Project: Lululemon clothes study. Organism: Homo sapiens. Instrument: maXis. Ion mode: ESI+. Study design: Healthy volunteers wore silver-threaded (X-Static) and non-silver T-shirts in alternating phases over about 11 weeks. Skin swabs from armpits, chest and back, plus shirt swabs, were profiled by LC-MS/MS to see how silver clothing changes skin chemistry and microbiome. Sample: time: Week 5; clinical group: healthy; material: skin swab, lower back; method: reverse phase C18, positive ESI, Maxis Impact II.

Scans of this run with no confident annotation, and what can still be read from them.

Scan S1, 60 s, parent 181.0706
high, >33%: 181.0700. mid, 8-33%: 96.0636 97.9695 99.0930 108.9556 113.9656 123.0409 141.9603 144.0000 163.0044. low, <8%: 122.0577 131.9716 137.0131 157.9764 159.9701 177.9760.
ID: Ion formula probably C7H9N4O2+. This scan alone may not settle the call.

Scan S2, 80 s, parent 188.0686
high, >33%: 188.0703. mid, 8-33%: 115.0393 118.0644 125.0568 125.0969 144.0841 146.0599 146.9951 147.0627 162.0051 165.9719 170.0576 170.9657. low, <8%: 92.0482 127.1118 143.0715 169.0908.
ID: The ion is C11H10NO2+. This scan alone may not settle the call.

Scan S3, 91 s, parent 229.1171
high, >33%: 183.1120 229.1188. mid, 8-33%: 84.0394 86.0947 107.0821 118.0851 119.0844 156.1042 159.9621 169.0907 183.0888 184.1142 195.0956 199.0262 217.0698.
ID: Ion C10H17N2O4+, likely [M+H]+ of C10H16N2O4; structure open. Class: Carboxylic acids and derivatives. This scan alone may not settle the call.
Possible structures for C10H16N2O4 [M+H]+ (probability): Pyroglutamylvaline, CC(C)C(NC(=O)C1CCC(=O)N1)C(=O)O 0.28; 3-(3,6-dioxo-5-propan-2-ylpiperazin-2-yl)propanoic acid, CC(C)C1NC(=O)C(CCC(=O)O)NC1=O 0.10; none of these 0.62
Annotated peaks: m/z 86.0947 C5H12N+; m/z 107.0821 C3H11N2O2+; m/z 118.0851 C5H12NO2+; m/z 119.0844 C9H11+; m/z 183.1120 C9H15N2O2+; m/z 229.1188 C10H17N2O4+ (precursor)

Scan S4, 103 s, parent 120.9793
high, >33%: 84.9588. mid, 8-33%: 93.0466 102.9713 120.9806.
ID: Likely inorganic or metal-containing ion. This scan alone may not settle the call.

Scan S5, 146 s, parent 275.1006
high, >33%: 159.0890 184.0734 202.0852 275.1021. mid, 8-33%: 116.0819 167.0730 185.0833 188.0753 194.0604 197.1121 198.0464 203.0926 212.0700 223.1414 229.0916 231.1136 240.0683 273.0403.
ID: Formula candidates: C14H15N2O4+ 0.43.

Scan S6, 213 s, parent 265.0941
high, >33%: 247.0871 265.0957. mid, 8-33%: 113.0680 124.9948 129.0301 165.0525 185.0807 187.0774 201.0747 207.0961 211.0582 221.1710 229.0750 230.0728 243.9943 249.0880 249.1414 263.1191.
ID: Ion formula probably C16H13N2O2+. This scan alone may not settle the call.

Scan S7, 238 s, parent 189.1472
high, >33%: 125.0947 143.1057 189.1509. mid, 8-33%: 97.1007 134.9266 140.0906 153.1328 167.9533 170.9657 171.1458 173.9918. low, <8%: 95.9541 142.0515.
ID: Ion C10H21O3+, likely [M+H]+ of C10H20O3; structure open.
Possible structures for C10H20O3 [M+H]+ (probability): r-ethyl-3-hydroxyoctanoate, CCCCCC(O)CC(=O)OCC 0.32; ethyl 8-hydroxyoctanoate, CCOC(=O)CCCCCCCO 0.03; none of these 0.65
Annotated peaks: m/z 97.1007 C7H13+; m/z 125.0947 C8H13O+; m/z 143.1057 C8H15O2+; m/z 189.1509 C10H21O3+ (precursor)

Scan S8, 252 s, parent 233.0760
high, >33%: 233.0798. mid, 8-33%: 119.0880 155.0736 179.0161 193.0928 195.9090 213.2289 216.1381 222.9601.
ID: Ion formula probably C11H14NaO4+. This scan alone may not settle the call.

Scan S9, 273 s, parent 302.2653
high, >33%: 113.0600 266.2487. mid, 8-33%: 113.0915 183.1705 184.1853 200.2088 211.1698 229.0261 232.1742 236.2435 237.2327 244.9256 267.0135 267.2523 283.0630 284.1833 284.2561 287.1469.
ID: Ion formula probably C17H36NO3+. This scan alone may not settle the call. Some main peaks are unassigned, so the spectrum may be mixed.

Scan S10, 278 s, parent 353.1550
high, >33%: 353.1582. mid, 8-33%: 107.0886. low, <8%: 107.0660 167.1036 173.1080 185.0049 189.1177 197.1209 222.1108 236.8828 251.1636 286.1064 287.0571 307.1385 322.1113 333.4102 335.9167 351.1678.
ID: Ion formula probably C16H26NaO7+. This ion alone may not settle the call.

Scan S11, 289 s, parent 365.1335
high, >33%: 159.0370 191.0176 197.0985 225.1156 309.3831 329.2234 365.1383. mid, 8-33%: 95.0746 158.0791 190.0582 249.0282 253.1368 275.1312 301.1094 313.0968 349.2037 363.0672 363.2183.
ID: Ion formula probably C20H22NaO5+. This ion alone may not settle the call. Some main peaks are unassigned, so the spectrum may be mixed.

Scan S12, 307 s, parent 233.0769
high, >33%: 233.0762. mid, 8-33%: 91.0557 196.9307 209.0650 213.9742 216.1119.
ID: Ion formula probably C11H14NaO4+. This scan alone may not settle the call.

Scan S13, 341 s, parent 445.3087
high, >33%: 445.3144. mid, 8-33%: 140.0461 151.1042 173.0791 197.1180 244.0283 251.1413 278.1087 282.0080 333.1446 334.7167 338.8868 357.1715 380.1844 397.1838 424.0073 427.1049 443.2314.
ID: Ion formula probably C22H46NaO7+. This ion alone may not settle the call. Some main peaks are unassigned, so the spectrum may be mixed.

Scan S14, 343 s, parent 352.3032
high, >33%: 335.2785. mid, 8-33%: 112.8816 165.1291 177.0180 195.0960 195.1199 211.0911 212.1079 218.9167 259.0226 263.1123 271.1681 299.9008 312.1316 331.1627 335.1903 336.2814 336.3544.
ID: Losses from the precursor: NH3 to 335.2785.

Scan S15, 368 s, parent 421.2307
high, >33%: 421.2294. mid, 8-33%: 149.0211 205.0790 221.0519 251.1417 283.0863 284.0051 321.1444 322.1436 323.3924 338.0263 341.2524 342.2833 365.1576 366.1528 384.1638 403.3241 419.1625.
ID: Ion formula probably C18H39NaO7P+.
